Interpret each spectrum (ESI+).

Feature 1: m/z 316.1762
strong (>30%): 72.0816 [C4H10N+] 86.0970 [C5H12N+] 299.1039
medium (5-30%): 55.0550 [C4H7+] 81.0342 [C5H5O+] 84.0450 [C4H6NO+] 84.0816 [C5H10N+] 87.0449 [C4H7O2+] 98.0611 [C5H8NO+] 107.0494 [C7H7O+] 111.9301 130.0502 [C5H8NO3+] 130.0654 [C9H8N+] 131.0528 137.0603 [C8H9O2+] 148.0607 [C5H10NO4+] 197.0718 197.1282 204.9399 227.0820 299.1341 314.6617
-> Ion formula probably C15H26NO6+. Elutes at 342 s.

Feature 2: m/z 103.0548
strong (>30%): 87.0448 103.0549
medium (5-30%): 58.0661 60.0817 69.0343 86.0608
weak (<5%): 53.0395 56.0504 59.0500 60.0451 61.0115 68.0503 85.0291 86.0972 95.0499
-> Ion formula probably C8H7+. May be an in-source fragment. Some main peaks are unassigned, so the spectrum may be mixed. Elutes at 348 s.

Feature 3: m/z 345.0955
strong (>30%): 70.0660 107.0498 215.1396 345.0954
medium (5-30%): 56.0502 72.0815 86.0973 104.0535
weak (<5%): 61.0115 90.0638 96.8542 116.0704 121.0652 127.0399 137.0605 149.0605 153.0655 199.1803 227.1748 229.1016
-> Small ions: 107.0498 C7H7O+, 86.0973 C5H12N+, 72.0815 C4H10N+, 70.0660 C4H8N+, 56.0502 C3H6N+. Commonly read as 86.0973 (leucine or isoleucine immonium), 70.0660 (proline immonium), though other structures fit. No confident formula. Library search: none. Elutes at 342 s.

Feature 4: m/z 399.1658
strong (>30%): 131.0497 [C9H7O+] 163.0758 [C10H11O2+]
medium (5-30%): 69.0343 [C4H5O+] 81.0342 [C5H5O+] 85.0292 [C4H5O2+] 97.0291 [C5H5O2+] 103.0549 [C8H7+] 127.0395 [C6H7O3+] 132.0530 148.0524 [C9H8O2+•] 164.0793 237.1128 [C13H17O4+] 399.1670 [C19H27O9+ (precursor)]
weak (<5%): 57.0344 [C3H5O+] 61.0293 99.0446 107.0498 109.0291 145.0500 161.0604 [C10H9O2+] 201.0924 219.1026
-> Tentatively COc1cc(C=CCO)ccc1OC(CO)COC1OC(CO)C(O)C(O)C1O or a related isomer (C19H28O10, [M+H-H2O]+). Elutes at 345 s.
Chance of each structure for C19H28O10 [M+H-H2O]+: COc1cc(C=CCO)ccc1OC(CO)COC1OC(CO)C(O)C(O)C1O 7%; COc1cc(C=CCOC(CO)COC2OC(CO)C(O)C(O)C2O)ccc1O 4%; none of these 89%

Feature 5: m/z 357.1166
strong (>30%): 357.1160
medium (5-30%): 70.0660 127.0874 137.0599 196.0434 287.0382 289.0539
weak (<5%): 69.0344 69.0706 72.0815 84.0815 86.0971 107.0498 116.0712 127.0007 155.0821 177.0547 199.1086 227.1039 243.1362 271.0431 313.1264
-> Losses from the precursor: C5H8 to 289.0539. Small ions: 155.0821 C7H11N2O2+, 127.0874 C6H11N2O+, 116.0712 C5H10NO2+, 107.0498 C7H7O+, 86.0971 C5H12N+, 72.0815 C4H10N+, 70.0660 C4H8N+, 69.0706 C5H9+, 69.0344 C4H5O+. Commonly read as 70.0660 (proline immonium), though other structures fit. No confident formula. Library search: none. Elutes at 341 s.

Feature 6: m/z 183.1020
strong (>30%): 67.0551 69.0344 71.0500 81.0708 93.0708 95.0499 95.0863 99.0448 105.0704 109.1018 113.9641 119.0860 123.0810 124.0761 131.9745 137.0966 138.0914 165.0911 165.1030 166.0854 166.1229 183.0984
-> Losses from the precursor: H2O to 165.0911, CH2O2 to 137.0966, C2H4O2 to 123.0810, CH2O2 + H2O to 119.0860. Small ions: 137.0966 C9H13O+, 124.0761 C7H10NO+, 123.0810 C8H11O+, 119.0860 C9H11+, 109.1018 C8H13+, 105.0704 C8H9+, 99.0448 C5H7O2+, 95.0863 C7H11+, 95.0499 C6H7O+, 93.0708 C7H9+, 81.0708 C6H9+, 71.0500 C4H7O+, 67.0551 C5H7+. No confident formula. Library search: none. Elutes at 348 s.

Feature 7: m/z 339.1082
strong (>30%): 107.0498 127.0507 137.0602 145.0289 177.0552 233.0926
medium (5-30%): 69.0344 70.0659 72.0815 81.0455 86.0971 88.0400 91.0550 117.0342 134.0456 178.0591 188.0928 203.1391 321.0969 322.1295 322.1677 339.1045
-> Losses from the precursor: C6H10O5 to 177.0552. Small ions: 127.0507 C5H7N2O2+, 107.0498 C7H7O+, 91.0550 C7H7+, 88.0400 C3H6NO2+, 86.0971 C5H12N+, 81.0455 C4H5N2+, 72.0815 C4H10N+, 70.0659 C4H8N+, 69.0344 C4H5O+. Commonly read as 86.0971 (leucine or isoleucine immonium), 70.0659 (proline immonium), though other structures fit. No confident formula. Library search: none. Elutes at 342 s.

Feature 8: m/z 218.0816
strong (>30%): 107.0499 [C7H7O+] 159.1169 200.0704 203.1434 218.0813 [C12H12NO3+ (precursor)]
medium (5-30%): 80.0500 [C5H6N+] 81.0341 [C5H5O+] 95.0499 [C6H7O+] 105.0704 [C8H9+] 119.0856 [C9H11+ loss of C3HNO3] 131.0856 [C10H11+ loss of C2HNO3] 132.0449 [C8H6NO+ loss of C4H6O2] 144.0813 [C10H10N+ loss of C2H2O3] 145.0857 161.0598 [C10H9O2+ loss of C2H3NO] 172.0765 [C11H10NO+ loss of CH2O2] 173.1326 176.0711 [C10H10NO2+ loss of C2H2O] 190.0865 [C11H12NO2+ loss of CO] 191.0823 201.1023 201.1281
-> Ion formula probably C12H12NO3+. Another ion of the same compound would help confirm this. Elutes at 350 s.

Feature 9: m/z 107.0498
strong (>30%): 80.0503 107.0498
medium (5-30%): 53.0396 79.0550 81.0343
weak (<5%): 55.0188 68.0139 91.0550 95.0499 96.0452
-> Ion formula C7H7O+; adduct and structure open. May be an in-source fragment. Elutes at 344 s.

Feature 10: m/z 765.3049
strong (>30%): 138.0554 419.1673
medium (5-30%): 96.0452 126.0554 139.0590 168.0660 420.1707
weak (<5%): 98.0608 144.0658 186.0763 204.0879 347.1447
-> Small ions: 168.0660 C8H10NO3+, 138.0554 C7H8NO2+, 126.0554 C6H8NO2+, 96.0452 C5H6NO+. No confident formula. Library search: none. Elutes at 347 s.

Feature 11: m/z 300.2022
strong (>30%): 89.0605 [C4H9O2+] 107.0498 [C7H7O+] 193.0739 194.0815 283.1758 [C12H27O7+ loss of NH3]
medium (5-30%): 70.0660 73.0291 [C3H5O2+] 84.0814 86.0607 121.0651 [C8H9O+] 123.0447 [C7H7O2+] 133.0865 [C6H13O3+] 140.0475 [C7H8O3+•] 155.0701 167.0705 177.1129 181.0501 195.0855 227.0921 282.1122 283.1143 284.1796
-> Tentatively Hexaethylene glycol, OCCOCCOCCOCCOCCOCCO (C12H26O7, [M+NH4]+). Elutes at 348 s.
Chance of each structure for C12H26O7 [M+NH4]+: Hexaethylene glycol, OCCOCCOCCOCCOCCOCCO 57%; none of these 43%

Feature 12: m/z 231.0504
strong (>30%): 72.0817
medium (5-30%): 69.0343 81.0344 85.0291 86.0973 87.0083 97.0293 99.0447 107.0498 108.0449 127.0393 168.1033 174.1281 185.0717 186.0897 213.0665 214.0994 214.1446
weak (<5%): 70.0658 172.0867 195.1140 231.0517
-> Small ions: 127.0393 C6H7O3+, 108.0449 C6H6NO+, 99.0447 C5H7O2+, 97.0293 C5H5O2+, 87.0083 C3H3O3+, 85.0291 C4H5O2+, 81.0344 C5H5O+, 69.0343 C4H5O+. No confident formula. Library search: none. Elutes at 347 s.

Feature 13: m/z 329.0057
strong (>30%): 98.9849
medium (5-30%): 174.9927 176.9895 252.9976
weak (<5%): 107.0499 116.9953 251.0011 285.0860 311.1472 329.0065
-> Ion formula probably C9H19Cl3O4P+. The selected precursor is its M+2 isotope peak. Elutes at 348 s.

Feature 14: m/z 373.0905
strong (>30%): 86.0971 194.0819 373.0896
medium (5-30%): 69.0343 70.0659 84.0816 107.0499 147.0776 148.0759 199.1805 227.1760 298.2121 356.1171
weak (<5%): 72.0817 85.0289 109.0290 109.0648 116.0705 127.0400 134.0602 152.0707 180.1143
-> Small ions: 147.0776 C5H11N2O3+, 107.0499 C7H7O+, 86.0971 C5H12N+, 84.0816 C5H10N+, 70.0659 C4H8N+, 69.0343 C4H5O+. Commonly read as 86.0971 (leucine or isoleucine immonium), though other structures fit. No confident formula. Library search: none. Elutes at 343 s.

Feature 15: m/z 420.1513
strong (>30%): 91.0549 [C7H7+] 115.0394 [C5H7O3+] 133.0500 [C5H9O4+] 137.0601 [C8H9O2+] 385.1143 [C17H21O10+ loss of H2O + NH3]
medium (5-30%): 69.0342 [C4H5O+] 73.0292 [C3H5O2+] 85.0292 [C4H5O2+] 97.0291 [C5H5O2+] 117.0703 [C9H9+] 125.0237 [C6H5O3+] 138.0542 138.0647 145.0653 [C10H9O+] 152.0574 161.0600 [C10H9O2+] 179.0555 [C6H11O6+] 179.0708 [C10H11O3+] 288.1094 [C12H18NO7+] 321.0979 [C16H17O7+ loss of CH9NO4] 367.1031 386.1192
-> Ion C17H26NO11+, likely [M+NH4]+ of C17H22O11; structure open. Elutes at 346 s.

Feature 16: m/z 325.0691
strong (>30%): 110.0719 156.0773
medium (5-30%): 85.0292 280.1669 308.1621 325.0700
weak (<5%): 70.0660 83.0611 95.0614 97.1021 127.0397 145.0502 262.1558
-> Ion formula probably C13H18KO7+. Another ion of the same compound would help confirm this. Elutes at 345 s.

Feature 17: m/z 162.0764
strong (>30%): 85.0292 [C4H5O2+ loss of C2H7NO2] 103.0549 131.0497 144.0660 [C6H10NO3+ loss of H2O]
medium (5-30%): 58.0297 [C2H4NO+] 60.0453 [C2H6NO+] 61.0294 [C2H5O2+] 69.0344 [C4H5O+ loss of C2H7NO3] 81.0343 [C5H5O+ loss of CH7NO3] 86.0244 [C3H4NO2+ loss of C3H8O2] 97.0292 [C5H5O2+ loss of CH7NO2] 98.0608 [C5H8NO+ loss of CH2O2 + H2O] 99.0450 [C5H7O2+ loss of CH5NO2] 116.0713 [C5H10NO2+ loss of CH2O2] 120.0814 126.0555 [C6H8NO2+ loss of 2 H2O] 127.0396 [C6H7O3+ loss of H2O + NH3] 162.0767 [C6H12NO4+ (precursor)]
weak (<5%): 72.0454 84.0451 [C4H6NO+ loss of C2H6O3] 109.0290 117.0554
-> Ion formula C6H12NO4+; adduct and structure open. Elutes at 344 s.
Chance of each structure: 2-amino-3,4,5,6-tetrahydroxyhexanal, NC(C=O)C(O)C(O)C(O)CO as [M+H-H2O]+ 11%; Glucosamine, NC1C(O)OC(CO)C(O)C1O as [M+H-H2O]+ 5%; 3-amino-2,3-dideoxy-scyllo-inosose, NC1CC(=O)C(O)C(O)C1O as [M+H]+ 3%; none of these 81%

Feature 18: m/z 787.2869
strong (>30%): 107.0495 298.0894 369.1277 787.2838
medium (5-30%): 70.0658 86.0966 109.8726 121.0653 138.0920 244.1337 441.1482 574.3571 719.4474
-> Small ions: 138.0920 C8H12NO+, 121.0653 C8H9O+, 107.0495 C7H7O+, 86.0966 C5H12N+, 70.0658 C4H8N+. Commonly read as 86.0966 (leucine or isoleucine immonium), 70.0658 (proline immonium), though other structures fit. No confident formula. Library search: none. Elutes at 350 s.

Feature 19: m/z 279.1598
strong (>30%): 149.0237 [C8H5O3+]
medium (5-30%): 57.0708 [C4H9+] 150.0271
weak (<5%): 167.0343 [C8H7O4+] 168.0423 192.1018 262.1082
-> Ion C16H23O4+, likely [M+H]+ of C16H22O4; structure open. Likely class: Benzene and substituted derivatives. Elutes at 346 s.
Chance of each structure for C16H22O4 [M+H]+: Dibutyl phthalate, CCCCOC(=O)c1ccccc1C(=O)OCCCC 30%; Diisobutyl phthalate, CC(C)COC(=O)c1ccccc1C(=O)OCC(C)C 9%; none of these 61%

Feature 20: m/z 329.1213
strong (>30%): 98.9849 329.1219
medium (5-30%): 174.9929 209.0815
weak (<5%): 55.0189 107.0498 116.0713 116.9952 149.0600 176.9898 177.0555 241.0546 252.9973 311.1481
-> Formula candidates: C13H22NaO8+ (47% of fragment height). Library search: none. Elutes at 341 s.

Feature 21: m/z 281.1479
strong (>30%): 281.1480 [C12H22N2NaO4+ (precursor)]
medium (5-30%): 107.0497 [C7H7O+] 116.0713 [C5H10NO2+] 120.0812 [C8H10N+] 121.0653 [C8H9O+] 151.0856 [C6H12N2NaO+] 152.0691 [C6H11NNaO2+] 197.0903 [C7H14N2NaO3+ loss of C5H8O]
weak (<5%): 70.0658 [C4H8N+] 101.0601 [C5H9O2+] 127.0393 [C6H7O3+] 130.0652 [C9H8N+] 134.0975 [C9H12N+] 148.1126 [C10H14N+] 167.0706 [C9H11O3+] 176.0711 [C10H10NO2+] 222.1124 223.0868 236.1286 254.1391 264.1227 [C12H19NNaO4+ loss of NH3] 267.0763
-> Ion formula probably C12H22N2NaO4+. Elutes at 340 s.

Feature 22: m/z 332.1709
strong (>30%): 83.0611 84.0452 98.9849 107.0498 [C7H7O+] 130.0657 137.0603 [C8H9O2+] 167.0709 [C9H11O3+] 188.0711 315.1458 [C15H23O7+ loss of NH3] 316.1296
medium (5-30%): 86.0972 101.0714 105.0703 [C8H9+] 121.0649 [C8H9O+] 132.0812 144.0813 146.0603 159.0923 169.0764 170.0798 205.0983 270.1247
-> Ion formula probably C15H26NO7+. This spectrum alone may not be enough to confirm it. Elutes at 345 s.

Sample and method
Species: Cyrtopodium glutiniferum
Instrument: Q Exactive Plus
Preparation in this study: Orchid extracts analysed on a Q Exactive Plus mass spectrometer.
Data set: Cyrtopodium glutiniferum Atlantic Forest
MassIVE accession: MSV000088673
